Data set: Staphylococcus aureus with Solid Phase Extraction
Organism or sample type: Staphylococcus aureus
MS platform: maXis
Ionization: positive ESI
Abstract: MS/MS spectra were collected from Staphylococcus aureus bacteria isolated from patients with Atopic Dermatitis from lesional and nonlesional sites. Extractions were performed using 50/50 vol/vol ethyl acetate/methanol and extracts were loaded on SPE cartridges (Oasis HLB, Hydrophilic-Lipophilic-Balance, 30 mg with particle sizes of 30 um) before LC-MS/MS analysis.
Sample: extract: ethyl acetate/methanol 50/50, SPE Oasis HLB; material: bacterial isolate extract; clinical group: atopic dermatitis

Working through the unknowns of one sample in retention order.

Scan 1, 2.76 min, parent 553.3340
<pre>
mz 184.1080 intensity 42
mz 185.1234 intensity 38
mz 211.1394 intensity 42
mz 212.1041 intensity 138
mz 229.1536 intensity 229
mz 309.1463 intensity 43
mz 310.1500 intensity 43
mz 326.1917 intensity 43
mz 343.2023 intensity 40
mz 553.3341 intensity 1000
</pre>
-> C26H45N6O7+; most likely C26H44N6O7 as [M+H]+. No structure assigned. This scan alone may not settle the call.

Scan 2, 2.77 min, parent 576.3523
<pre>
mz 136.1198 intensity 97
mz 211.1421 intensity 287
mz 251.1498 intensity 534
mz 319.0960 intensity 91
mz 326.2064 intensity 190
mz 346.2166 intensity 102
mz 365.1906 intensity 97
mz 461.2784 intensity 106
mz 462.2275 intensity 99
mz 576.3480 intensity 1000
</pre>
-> C28H46N7O6+; most likely C28H45N7O6 as [M+H]+. No structure assigned. Class: Polypeptides. This scan alone may not settle the call.
Ranked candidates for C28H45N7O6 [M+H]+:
  CC(C)CC(NC(=O)C1CCCN1C(=O)C(CC(C)C)NC(=O)C(N)Cc1cnc[nH]1)C(=O)N1CCCC1C(=O)O (30%)
  CCC(C)C(NC(=O)C1CCCN1C(=O)C(NC(=O)C(N)Cc1cnc[nH]1)C(C)CC)C(=O)N1CCCC1C(=O)O (in silico) (3%)
  CCC(C)C(NC(=O)C(N)Cc1cnc[nH]1)C(=O)N1CCCC1C(=O)NC(CC(C)C)C(=O)N1CCCC1C(=O)O (in silico) (3%)
  none of these (64%)

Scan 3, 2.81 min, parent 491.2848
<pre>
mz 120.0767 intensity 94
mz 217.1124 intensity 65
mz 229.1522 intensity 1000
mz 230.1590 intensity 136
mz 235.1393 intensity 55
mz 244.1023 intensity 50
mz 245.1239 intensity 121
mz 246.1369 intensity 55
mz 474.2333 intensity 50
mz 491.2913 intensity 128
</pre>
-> Tentatively tyrosyl-l-valyl-l-prolyl-l-leucine, CC(C)CC(NC(=O)C1CCCN1C(=O)C(NC(=O)C(N)Cc1ccc(O)cc1)C(C)C)C(=O)O or a related isomer (C25H38N4O6, [M+H]+).
Ranked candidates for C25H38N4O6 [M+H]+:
  tyrosyl-l-valyl-l-prolyl-l-leucine, CC(C)CC(NC(=O)C1CCCN1C(=O)C(NC(=O)C(N)Cc1ccc(O)cc1)C(C)C)C(=O)O (28%)
  CCC(C)C(NC(=O)C1CCCN1C(=O)C(NC(=O)C(N)Cc1ccc(O)cc1)C(C)C)C(=O)O (in silico) (7%)
  none of these (65%)

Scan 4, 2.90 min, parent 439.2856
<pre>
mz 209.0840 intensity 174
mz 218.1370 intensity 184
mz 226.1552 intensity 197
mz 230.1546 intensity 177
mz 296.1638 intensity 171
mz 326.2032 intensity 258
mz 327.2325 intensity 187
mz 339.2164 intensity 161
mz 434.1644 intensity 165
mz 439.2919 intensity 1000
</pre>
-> C22H39N4O5+; most likely C22H38N4O5 as [M+H]+. No structure assigned. This scan alone may not settle the call.

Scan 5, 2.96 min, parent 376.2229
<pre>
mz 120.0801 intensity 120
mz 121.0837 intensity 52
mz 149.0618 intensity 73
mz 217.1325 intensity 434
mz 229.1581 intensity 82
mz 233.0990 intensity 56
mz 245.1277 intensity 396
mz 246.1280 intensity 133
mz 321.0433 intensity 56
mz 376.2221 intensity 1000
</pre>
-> C20H30N3O4+; most likely C20H29N3O4 as [M+H]+. No structure assigned.
Ranked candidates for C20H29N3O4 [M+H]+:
  Phe-Pro-Ile, CCC(C)C(NC(=O)C1CCCN1C(=O)C(N)Cc1ccccc1)C(=O)O (36%)
  Pro-Phe-Ile, CCC(C)C(NC(=O)C(Cc1ccccc1)NC(=O)C1CCCN1)C(=O)O (4%)
  none of these (60%)

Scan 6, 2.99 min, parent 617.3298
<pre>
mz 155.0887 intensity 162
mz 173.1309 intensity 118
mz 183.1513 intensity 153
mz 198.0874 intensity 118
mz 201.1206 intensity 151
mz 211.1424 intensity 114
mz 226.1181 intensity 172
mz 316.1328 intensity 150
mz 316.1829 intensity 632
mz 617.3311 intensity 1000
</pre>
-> No confident formula. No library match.

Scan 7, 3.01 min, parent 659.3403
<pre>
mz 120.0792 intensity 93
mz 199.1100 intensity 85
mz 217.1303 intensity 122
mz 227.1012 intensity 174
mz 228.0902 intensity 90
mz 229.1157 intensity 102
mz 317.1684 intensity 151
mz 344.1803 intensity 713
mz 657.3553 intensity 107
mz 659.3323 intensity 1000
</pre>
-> C32H47N6O9+; most likely C32H46N6O9 as [M+H]+. No structure assigned. This scan alone may not settle the call.
Ranked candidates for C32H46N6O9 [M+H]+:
  CC(N)C(=O)N1CCCC1C(=O)NC(Cc1ccccc1)C(=O)N1CCCC1C(=O)NC(CCC(=O)O)C(=O)NC(C(=O)O)C(C)C (in silico) (21%)
  none of these (79%)

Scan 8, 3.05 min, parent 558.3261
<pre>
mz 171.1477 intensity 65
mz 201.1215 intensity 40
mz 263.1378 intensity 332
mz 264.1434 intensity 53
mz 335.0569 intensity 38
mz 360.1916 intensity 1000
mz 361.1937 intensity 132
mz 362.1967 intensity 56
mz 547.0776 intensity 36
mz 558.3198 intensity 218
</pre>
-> Likely CC(C)C(N)C(=O)NC(C(=O)N1CCCC1C(=O)N1CCCC1C(=O)NC(Cc1ccccc1)C(=O)O)C(C)C or a close isomer (C29H43N5O6, [M+H]+). Class: Polypeptides.
Ranked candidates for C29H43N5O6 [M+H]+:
  CC(C)C(N)C(=O)NC(C(=O)N1CCCC1C(=O)N1CCCC1C(=O)NC(Cc1ccccc1)C(=O)O)C(C)C (73%)
  none of these (27%)

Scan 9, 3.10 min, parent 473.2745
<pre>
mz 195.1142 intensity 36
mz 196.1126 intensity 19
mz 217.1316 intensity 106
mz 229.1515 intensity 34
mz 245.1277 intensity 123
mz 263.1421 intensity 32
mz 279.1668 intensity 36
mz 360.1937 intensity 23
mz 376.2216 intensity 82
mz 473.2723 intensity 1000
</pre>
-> C25H37N4O5+; most likely C25H36N4O5 as [M+H]+. No structure assigned. This scan alone may not settle the call.

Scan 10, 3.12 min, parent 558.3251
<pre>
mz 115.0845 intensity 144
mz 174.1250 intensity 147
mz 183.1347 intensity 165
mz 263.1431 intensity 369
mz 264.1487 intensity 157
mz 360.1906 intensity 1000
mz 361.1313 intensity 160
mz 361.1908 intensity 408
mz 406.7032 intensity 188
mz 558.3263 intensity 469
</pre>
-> Tentatively CC(C)C(N)C(=O)NC(C(=O)N1CCCC1C(=O)N1CCCC1C(=O)NC(Cc1ccccc1)C(=O)O)C(C)C or a related isomer (C29H43N5O6, [M+H]+). This scan alone may not settle the call.
Ranked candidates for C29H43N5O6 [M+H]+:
  CC(C)C(N)C(=O)NC(C(=O)N1CCCC1C(=O)N1CCCC1C(=O)NC(Cc1ccccc1)C(=O)O)C(C)C (62%)
  none of these (38%)

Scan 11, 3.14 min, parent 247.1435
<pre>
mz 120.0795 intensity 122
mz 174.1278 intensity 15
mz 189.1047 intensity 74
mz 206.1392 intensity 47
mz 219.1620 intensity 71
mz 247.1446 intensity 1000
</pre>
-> Tentative composition C14H19N2O2+.

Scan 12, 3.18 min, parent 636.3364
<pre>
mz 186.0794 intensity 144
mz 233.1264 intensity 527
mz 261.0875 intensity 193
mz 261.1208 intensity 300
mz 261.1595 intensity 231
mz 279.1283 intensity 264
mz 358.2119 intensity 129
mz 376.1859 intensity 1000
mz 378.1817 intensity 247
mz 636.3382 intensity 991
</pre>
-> C34H46N5O7+; most likely C34H45N5O7 as [M+H]+. No structure assigned. This scan alone may not settle the call.
Ranked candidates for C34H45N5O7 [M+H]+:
  CC(C)CC(NC(=O)C(N)Cc1ccccc1)C(=O)N1CCCC1C(=O)NC(Cc1ccc(O)cc1)C(=O)N1CCCC1C(=O)O (in silico) (5%)
  CCC(C)C(NC(=O)C(N)Cc1ccccc1)C(=O)N1CCCC1C(=O)NC(Cc1ccc(O)cc1)C(=O)N1CCCC1C(=O)O (in silico) (5%)
  none of these (90%)

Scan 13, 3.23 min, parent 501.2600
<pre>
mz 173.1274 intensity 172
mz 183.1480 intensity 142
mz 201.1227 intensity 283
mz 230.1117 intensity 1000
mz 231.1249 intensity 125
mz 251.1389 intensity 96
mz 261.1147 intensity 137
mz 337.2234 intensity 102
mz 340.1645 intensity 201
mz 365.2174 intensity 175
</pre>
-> No confident formula. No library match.

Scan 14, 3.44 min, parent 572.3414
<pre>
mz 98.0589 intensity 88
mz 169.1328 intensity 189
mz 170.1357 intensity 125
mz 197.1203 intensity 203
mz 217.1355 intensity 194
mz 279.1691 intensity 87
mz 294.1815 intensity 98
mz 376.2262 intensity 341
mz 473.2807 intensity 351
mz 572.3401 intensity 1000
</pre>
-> Tentatively CC(C)CC(NC(=O)C(Cc1ccccc1)NC(=O)C1CCCN1C(=O)C1CCCN1C(=O)C(N)C(C)C)C(=O)O or a related isomer (C30H45N5O6, [M+H]+). This scan alone may not settle the call.
Ranked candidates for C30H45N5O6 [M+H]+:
  CC(C)CC(NC(=O)C(Cc1ccccc1)NC(=O)C1CCCN1C(=O)C1CCCN1C(=O)C(N)C(C)C)C(=O)O (24%)
  none of these (76%)

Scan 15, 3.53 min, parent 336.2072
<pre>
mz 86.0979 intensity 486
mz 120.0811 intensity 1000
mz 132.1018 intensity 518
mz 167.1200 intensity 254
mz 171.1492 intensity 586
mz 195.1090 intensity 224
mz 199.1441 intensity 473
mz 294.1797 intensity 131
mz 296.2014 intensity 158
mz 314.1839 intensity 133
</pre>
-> Small ions: 86.0979 C5H12N+. Commonly read as 86.0979 (leucine or isoleucine immonium), though other structures fit. No confident formula. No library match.

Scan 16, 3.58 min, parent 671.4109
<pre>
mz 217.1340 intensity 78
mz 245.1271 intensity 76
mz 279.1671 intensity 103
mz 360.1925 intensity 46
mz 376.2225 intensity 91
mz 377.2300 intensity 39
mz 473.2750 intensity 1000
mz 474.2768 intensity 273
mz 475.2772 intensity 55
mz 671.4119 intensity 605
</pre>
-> Tentatively CC(C)CC(NC(=O)C(Cc1ccccc1)NC(=O)C1CCCN1C(=O)C1CCCN1C(=O)C(NC(=O)C(N)C(C)C)C(C)C)C(=O)O or a related isomer (C35H54N6O7, [M+H]+). Class: Polypeptides.
Ranked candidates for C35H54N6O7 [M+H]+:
  CC(C)CC(NC(=O)C(Cc1ccccc1)NC(=O)C1CCCN1C(=O)C1CCCN1C(=O)C(NC(=O)C(N)C(C)C)C(C)C)C(=O)O (58%)
  CCC(C)C(NC(=O)C(Cc1ccccc1)NC(=O)C1CCCN1C(=O)C1CCCN1C(=O)C(NC(=O)C(N)C(C)C)C(C)C)C(=O)O (in silico) (5%)
  none of these (37%)

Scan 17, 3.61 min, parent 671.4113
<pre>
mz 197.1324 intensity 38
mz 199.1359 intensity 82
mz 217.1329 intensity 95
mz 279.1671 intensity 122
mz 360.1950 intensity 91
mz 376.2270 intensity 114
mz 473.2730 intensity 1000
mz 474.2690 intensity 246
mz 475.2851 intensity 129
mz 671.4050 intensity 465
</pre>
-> Tentatively CC(C)CC(NC(=O)C(Cc1ccccc1)NC(=O)C1CCCN1C(=O)C1CCCN1C(=O)C(NC(=O)C(N)C(C)C)C(C)C)C(=O)O or a related isomer (C35H54N6O7, [M+H]+). Class: Polypeptides. This scan alone may not settle the call.
Ranked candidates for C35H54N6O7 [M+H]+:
  CC(C)CC(NC(=O)C(Cc1ccccc1)NC(=O)C1CCCN1C(=O)C1CCCN1C(=O)C(NC(=O)C(N)C(C)C)C(C)C)C(=O)O (52%)
  CCC(C)C(NC(=O)C(Cc1ccccc1)NC(=O)C1CCCN1C(=O)C1CCCN1C(=O)C(NC(=O)C(N)C(C)C)C(C)C)C(=O)O (in silico) (4%)
  none of these (44%)

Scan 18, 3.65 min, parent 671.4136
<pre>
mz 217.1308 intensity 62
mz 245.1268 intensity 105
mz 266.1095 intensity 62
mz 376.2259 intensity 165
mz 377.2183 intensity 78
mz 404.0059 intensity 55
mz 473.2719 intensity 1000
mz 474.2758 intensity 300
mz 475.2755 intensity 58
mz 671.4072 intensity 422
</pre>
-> Tentatively CC(C)CC(NC(=O)C(Cc1ccccc1)NC(=O)C1CCCN1C(=O)C1CCCN1C(=O)C(NC(=O)C(N)C(C)C)C(C)C)C(=O)O or a related isomer (C35H54N6O7, [M+H]+).
Ranked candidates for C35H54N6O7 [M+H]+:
  CC(C)CC(NC(=O)C(Cc1ccccc1)NC(=O)C1CCCN1C(=O)C1CCCN1C(=O)C(NC(=O)C(N)C(C)C)C(C)C)C(=O)O (52%)
  CCC(C)C(NC(=O)C(Cc1ccccc1)NC(=O)C1CCCN1C(=O)C1CCCN1C(=O)C(NC(=O)C(N)C(C)C)C(C)C)C(=O)O (in silico) (5%)
  none of these (43%)

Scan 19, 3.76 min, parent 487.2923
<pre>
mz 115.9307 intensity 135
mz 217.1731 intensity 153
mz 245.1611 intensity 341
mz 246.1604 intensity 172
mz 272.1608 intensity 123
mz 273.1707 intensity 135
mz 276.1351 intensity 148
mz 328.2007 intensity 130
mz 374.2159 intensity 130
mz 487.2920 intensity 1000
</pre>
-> C26H39N4O5+; most likely C26H38N4O5 as [M+H]+. No structure assigned. This scan alone may not settle the call.

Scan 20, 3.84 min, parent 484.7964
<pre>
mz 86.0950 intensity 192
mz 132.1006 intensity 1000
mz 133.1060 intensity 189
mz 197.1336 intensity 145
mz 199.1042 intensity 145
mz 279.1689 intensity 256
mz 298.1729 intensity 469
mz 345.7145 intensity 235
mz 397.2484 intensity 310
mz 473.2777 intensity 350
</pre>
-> Small ions: 86.0950 C5H12N+. Commonly read as 86.0950 (leucine or isoleucine immonium), though other structures fit. No confident formula. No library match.

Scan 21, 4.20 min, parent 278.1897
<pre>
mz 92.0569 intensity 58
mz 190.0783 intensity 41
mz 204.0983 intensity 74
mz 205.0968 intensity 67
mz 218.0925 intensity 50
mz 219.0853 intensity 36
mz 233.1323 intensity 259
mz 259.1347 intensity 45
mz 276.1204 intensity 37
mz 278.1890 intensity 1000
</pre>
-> Neutral losses: C2H7N to 233.1323. Composition C20H24N+; not identified further.

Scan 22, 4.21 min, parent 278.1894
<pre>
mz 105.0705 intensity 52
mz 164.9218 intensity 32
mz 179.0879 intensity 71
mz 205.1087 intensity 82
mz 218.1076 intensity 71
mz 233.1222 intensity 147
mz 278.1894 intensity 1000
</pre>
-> Composition C20H24N+; not identified further. This scan alone may not settle the call.

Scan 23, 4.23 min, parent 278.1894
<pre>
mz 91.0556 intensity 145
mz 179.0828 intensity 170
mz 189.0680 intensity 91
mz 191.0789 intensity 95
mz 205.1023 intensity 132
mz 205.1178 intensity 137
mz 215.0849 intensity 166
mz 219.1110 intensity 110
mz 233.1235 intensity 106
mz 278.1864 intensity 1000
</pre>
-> Composition C20H24N+; not identified further. This scan alone may not settle the call.

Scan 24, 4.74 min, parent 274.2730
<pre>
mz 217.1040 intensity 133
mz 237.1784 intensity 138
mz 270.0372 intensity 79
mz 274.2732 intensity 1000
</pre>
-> Tentative composition C16H36NO2+.

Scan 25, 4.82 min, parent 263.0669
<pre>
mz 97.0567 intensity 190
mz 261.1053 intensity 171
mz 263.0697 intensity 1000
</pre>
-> Tentative composition C15H12NaO3+. This ion alone may not settle the call.

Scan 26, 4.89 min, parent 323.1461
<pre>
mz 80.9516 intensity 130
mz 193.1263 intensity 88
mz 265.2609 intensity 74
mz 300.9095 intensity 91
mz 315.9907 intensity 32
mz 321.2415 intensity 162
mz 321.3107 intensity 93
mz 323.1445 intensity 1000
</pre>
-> Tentative composition C15H24NaO6+. This scan alone may not settle the call.

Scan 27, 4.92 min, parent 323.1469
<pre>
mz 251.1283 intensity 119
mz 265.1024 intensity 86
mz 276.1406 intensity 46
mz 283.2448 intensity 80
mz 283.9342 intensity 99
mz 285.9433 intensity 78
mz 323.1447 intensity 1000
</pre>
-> Tentative composition C15H24NaO6+. This scan alone may not settle the call.

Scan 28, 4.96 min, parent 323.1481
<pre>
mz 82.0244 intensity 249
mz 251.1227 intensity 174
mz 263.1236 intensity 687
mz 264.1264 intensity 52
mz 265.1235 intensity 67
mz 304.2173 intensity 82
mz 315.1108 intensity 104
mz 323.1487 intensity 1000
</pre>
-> Tentative composition C15H24NaO6+. This scan alone may not settle the call.
Ranked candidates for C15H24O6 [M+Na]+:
  CC(=O)OCCC(C)(COC(C)=O)C1(C)OC(=O)CC1C (19%)
  CC(=O)OC1CCC(=O)COC1(C)CCCC(C)C(=O)O (4%)
  none of these (77%)

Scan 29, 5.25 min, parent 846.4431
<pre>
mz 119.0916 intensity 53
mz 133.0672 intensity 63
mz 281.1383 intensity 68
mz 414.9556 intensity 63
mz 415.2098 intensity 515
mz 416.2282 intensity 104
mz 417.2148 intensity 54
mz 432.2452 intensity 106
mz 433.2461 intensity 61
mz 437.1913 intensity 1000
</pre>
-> Tentative composition C48H64NO12+. This ion alone may not settle the call.

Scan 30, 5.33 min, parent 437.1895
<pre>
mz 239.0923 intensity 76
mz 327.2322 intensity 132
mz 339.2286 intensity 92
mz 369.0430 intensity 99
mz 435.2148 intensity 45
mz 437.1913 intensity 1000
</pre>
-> Tentative composition C24H30NaO6+. This ion alone may not settle the call.

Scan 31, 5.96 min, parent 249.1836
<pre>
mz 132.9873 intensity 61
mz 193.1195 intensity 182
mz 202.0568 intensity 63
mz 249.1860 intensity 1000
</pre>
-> Neutral losses: C4H8 to 193.1195. Tentative composition C16H25O2+.

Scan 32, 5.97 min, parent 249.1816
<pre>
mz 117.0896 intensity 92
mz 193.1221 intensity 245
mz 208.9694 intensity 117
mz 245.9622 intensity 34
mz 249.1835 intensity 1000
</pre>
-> Tentative composition C16H25O2+. This scan alone may not settle the call.

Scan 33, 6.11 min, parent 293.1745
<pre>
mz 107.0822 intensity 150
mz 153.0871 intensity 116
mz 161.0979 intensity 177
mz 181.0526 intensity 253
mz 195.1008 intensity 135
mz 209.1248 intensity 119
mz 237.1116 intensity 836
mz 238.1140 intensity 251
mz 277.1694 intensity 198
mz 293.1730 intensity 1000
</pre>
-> Neutral losses: C4H8 to 237.1116. Tentative composition C17H25O4+. This scan alone may not settle the call.

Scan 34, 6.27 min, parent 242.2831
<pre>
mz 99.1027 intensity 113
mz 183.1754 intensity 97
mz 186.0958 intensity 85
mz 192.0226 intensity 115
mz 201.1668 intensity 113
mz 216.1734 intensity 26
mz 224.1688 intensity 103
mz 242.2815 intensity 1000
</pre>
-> Tentative composition C16H36N+.
